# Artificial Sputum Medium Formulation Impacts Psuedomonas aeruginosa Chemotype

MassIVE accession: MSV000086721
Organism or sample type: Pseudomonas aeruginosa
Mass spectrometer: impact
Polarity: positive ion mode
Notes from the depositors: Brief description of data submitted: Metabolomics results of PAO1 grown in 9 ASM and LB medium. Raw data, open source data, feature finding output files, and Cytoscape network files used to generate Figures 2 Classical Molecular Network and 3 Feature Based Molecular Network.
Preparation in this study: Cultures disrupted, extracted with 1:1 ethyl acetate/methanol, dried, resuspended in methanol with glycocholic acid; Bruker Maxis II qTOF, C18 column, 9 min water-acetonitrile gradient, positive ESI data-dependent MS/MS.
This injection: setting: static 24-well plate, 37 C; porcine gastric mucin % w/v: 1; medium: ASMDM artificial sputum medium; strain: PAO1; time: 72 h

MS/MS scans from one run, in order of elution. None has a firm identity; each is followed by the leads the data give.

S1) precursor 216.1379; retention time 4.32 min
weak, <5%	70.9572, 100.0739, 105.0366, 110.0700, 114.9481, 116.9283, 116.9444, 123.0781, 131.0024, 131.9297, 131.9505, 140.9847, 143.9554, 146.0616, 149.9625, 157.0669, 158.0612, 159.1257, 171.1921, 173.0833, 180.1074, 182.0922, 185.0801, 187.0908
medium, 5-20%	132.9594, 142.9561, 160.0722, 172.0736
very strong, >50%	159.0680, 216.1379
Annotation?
Tentatively Pseudane V, CCCCCc1cc(=O)c2ccccc2[nH]1 (C14H17NO, [M+H]+). Class: Quinolines and derivatives. This scan alone may not settle the call. (p = 0.55).
Peak formulas, by exact mass: 159.0680 C10H9NO+• | 216.1379 C14H18NO+ precursor
Candidates for C14H17NO [M+H]+, with the chance of each: Pseudane V, CCCCCc1cc(=O)c2ccccc2[nH]1 0.55 | 2-isopentylquinoline-4-one, CC(C)CCc1cc(=O)c2ccccc2[nH]1 0.07 | not listed 0.38

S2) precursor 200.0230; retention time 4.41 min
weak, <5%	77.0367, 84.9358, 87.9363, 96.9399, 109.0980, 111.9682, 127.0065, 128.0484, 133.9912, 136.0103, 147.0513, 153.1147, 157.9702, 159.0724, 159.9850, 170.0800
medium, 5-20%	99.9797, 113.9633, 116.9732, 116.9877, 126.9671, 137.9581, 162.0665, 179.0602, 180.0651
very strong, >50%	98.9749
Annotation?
Likely inorganic or metal-containing ion. (p = 0.80)

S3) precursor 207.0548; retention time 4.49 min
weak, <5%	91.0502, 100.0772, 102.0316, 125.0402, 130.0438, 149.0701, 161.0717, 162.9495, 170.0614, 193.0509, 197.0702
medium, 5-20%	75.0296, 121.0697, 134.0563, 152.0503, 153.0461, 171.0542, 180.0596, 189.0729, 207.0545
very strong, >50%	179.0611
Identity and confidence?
The ion is C13H7N2O+. This scan alone may not settle the call.

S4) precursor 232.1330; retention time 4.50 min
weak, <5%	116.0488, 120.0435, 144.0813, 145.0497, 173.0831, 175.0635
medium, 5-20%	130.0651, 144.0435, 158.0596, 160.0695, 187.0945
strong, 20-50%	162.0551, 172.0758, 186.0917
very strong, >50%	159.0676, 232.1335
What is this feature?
Tentatively 1-hydroxy-2-pentylquinolin-4-one, CCCCCc1cc(=O)c2ccccc2n1O (C14H17NO2, [M+H]+). Class: Quinolines and derivatives. (p = 0.59).
Peak formulas, by exact mass: 120.0435 C7H6NO+ loss of C7H12O | 130.0651 C9H8N+ loss of C5H10O2 | 144.0435 C9H6NO+ loss of C5H12O | 158.0596 C10H8NO+ loss of C4H10O | 159.0676 C10H9NO+• | 162.0551 C9H8NO2+ loss of C5H10 | 172.0758 C11H10NO+ loss of C3H8O | 186.0917 C12H12NO+ loss of C2H6O | 232.1335 C14H18NO2+ precursor
Candidates for C14H17NO2 [M+H]+, with the chance of each: 1-hydroxy-2-pentylquinolin-4-one, CCCCCc1cc(=O)c2ccccc2n1O 0.59 | not listed 0.41

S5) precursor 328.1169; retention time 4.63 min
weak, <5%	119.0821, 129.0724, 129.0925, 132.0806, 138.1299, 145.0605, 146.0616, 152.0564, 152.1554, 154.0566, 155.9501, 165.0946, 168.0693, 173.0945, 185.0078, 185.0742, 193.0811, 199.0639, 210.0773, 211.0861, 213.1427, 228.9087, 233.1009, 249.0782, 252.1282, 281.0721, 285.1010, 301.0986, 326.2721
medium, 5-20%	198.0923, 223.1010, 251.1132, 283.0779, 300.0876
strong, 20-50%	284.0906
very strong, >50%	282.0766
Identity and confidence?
The ion is C18H18NO5+. This scan alone may not settle the call. (p = 0.91).
Peak formulas, by exact mass: 282.0766 C16H12NO4+ loss of C2H6O | 284.0906 C16H14NO4+ loss of C2H4O | 300.0876 C16H14NO5+ loss of C2H4

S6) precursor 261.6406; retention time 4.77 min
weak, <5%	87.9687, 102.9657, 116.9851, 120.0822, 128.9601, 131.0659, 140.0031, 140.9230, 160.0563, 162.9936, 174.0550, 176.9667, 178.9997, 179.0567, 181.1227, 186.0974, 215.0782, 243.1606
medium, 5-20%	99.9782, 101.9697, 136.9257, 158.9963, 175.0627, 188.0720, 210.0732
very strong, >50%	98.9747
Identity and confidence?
Likely inorganic or metal-containing ion. This scan alone may not settle the call. (p = 0.78)

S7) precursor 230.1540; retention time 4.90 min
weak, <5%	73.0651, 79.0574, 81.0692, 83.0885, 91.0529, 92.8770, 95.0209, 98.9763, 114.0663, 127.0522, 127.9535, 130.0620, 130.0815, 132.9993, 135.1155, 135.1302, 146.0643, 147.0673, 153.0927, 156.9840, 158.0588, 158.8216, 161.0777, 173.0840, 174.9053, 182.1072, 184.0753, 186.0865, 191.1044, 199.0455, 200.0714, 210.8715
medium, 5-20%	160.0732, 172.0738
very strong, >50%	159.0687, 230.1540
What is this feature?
The ion is C15H20NO+. This scan alone may not settle the call.

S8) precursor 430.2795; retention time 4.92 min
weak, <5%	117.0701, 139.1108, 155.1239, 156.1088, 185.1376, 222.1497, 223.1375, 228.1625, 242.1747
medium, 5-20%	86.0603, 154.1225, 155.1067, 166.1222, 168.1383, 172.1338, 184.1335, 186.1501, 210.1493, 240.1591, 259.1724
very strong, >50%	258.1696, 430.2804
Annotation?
Tentative composition C23H36N5O3+. This scan alone may not settle the call. (p = 0.73).
Peak formulas, by exact mass: 86.0603 C4H8NO+ | 154.1225 C9H16NO+ | 155.1067 C9H15O2+ | 166.1222 C10H16NO+ | 168.1383 C10H18NO+ | 184.1335 C10H18NO2+ | 210.1493 C12H20NO2+ | 240.1591 C13H22NO3+ loss of C10H14N4 | 258.1696 C14H20N5+ loss of C9H16O3 | 430.2804 C23H36N5O3+ precursor

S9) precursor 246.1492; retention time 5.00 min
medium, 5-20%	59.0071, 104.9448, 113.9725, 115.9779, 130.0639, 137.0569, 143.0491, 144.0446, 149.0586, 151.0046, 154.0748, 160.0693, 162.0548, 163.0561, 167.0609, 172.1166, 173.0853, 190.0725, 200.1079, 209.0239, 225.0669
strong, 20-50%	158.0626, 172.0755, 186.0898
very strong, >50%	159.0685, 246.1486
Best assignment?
Tentative composition C15H20NO2+. This scan alone may not settle the call.

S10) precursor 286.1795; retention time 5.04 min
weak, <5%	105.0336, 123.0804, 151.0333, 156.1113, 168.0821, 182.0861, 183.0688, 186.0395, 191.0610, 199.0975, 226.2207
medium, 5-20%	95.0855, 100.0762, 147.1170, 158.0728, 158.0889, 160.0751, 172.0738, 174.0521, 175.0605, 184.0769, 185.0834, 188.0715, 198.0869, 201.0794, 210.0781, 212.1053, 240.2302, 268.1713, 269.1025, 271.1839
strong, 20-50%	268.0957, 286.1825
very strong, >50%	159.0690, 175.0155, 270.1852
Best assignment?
Tentative composition C18H24NO2+. This scan alone may not settle the call.

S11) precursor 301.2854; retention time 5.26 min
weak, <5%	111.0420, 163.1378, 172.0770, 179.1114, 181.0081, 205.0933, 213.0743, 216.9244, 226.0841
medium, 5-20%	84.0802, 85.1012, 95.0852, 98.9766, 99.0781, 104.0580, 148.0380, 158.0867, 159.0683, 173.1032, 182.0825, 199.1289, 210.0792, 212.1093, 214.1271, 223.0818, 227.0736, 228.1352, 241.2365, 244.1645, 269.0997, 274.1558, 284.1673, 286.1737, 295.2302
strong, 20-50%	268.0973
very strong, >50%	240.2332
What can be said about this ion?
The ion is C17H37N2O2+. This scan alone may not settle the call. Some main peaks are unassigned, so the spectrum may be mixed.

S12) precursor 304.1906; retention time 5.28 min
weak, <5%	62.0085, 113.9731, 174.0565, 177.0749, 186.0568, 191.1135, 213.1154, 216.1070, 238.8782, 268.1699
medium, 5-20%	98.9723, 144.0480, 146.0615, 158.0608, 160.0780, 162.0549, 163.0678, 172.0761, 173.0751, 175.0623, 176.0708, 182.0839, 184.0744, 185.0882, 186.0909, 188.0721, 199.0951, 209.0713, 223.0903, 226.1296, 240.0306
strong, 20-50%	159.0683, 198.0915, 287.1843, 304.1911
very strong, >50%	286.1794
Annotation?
Tentative composition C18H26NO3+. (p = 0.61).
Peak formulas, by exact mass: 159.0683 C10H9NO+• | 162.0549 C9H8NO2+ loss of C9H18O | 172.0761 C11H10NO+ loss of C7H16O2 | 175.0623 C10H9NO2+• | 176.0708 C10H10NO2+ loss of C8H16O | 186.0909 C12H12NO+ loss of C6H14O2 | 268.1699 C18H22NO+ loss of 2 H2O | 286.1794 C18H24NO2+ loss of H2O | 304.1911 C18H26NO3+ precursor

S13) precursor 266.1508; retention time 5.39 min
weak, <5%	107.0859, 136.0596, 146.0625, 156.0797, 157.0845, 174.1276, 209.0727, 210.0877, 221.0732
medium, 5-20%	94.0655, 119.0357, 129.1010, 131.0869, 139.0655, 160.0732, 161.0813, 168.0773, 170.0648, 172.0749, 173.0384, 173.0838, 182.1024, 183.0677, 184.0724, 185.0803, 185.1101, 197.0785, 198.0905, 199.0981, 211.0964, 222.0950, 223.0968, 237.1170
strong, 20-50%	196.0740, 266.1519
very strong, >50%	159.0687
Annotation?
The ion is C16H21NNaO+. Another ion of the same compound would help confirm this.

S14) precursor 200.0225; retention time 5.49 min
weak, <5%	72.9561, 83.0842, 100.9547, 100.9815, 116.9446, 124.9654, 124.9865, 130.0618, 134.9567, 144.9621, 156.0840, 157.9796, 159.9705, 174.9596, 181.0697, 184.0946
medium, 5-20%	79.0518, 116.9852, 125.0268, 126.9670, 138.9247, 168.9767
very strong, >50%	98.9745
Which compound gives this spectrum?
Likely inorganic or metal-containing ion. (p = 0.80)

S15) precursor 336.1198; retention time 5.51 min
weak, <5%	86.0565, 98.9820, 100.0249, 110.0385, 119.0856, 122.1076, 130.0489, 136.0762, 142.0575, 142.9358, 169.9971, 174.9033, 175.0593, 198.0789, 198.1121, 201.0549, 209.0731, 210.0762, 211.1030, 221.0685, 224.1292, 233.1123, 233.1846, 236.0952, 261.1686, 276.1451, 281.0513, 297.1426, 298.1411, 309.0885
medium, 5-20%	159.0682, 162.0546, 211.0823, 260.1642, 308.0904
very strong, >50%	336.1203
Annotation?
Tentative composition C18H19NNaO4+. This scan alone may not settle the call.

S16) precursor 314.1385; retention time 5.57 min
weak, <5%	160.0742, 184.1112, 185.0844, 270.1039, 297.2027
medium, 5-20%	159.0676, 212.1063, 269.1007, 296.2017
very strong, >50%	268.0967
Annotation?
[M+H]+ of C18H19NO4, probably Coumarin 314, CCOC(=O)c1cc2cc3c4c(c2oc1=O)CCCN4CCC3. Class: Coumarins and derivatives. (p = 0.86).
Peak formulas, by exact mass: 212.1063 C14H14NO+ loss of C4H6O3 | 268.0967 C16H14NO3+ loss of C2H6O
Candidates for C18H19NO4 [M+H]+, with the chance of each: Coumarin 314, CCOC(=O)c1cc2cc3c4c(c2oc1=O)CCCN4CCC3 0.86 | not listed 0.14
